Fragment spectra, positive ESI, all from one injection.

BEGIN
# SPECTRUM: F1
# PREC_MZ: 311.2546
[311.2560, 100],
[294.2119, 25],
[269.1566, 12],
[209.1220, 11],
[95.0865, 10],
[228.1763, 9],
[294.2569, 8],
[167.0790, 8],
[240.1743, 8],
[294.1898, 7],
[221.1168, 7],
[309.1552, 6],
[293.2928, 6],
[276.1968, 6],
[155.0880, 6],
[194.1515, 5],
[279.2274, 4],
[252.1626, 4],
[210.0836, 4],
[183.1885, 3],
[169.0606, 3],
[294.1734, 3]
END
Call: Tentative composition C17H36NaO3+. This ion alone may not settle the call. Retention 2.2 min.

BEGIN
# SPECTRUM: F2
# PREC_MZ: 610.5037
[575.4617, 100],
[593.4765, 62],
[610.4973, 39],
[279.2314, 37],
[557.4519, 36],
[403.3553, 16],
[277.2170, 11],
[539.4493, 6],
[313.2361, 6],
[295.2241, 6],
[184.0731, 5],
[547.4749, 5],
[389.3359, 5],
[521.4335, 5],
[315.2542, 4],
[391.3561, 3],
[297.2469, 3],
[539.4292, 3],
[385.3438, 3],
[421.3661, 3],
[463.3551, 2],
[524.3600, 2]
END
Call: Losses from the precursor: NH3 to 593.4765. Likely formula C36H64O6 ([M+NH4]+, ion C36H68NO6+). Retention 2.3 min.

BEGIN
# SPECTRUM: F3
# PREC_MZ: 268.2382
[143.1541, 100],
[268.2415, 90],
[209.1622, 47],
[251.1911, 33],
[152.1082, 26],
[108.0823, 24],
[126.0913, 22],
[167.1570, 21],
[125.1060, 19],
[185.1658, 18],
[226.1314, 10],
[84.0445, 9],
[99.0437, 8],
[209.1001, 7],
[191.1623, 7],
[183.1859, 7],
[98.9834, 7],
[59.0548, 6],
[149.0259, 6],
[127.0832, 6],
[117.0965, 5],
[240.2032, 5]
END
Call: By mass alone: 152.1082 C9H14NO+, 143.1541 C8H19N2+, 84.0445 C4H6NO+. Retention 2.3 min.

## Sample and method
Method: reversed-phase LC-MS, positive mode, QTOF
Run type: pooled QC
Dataset: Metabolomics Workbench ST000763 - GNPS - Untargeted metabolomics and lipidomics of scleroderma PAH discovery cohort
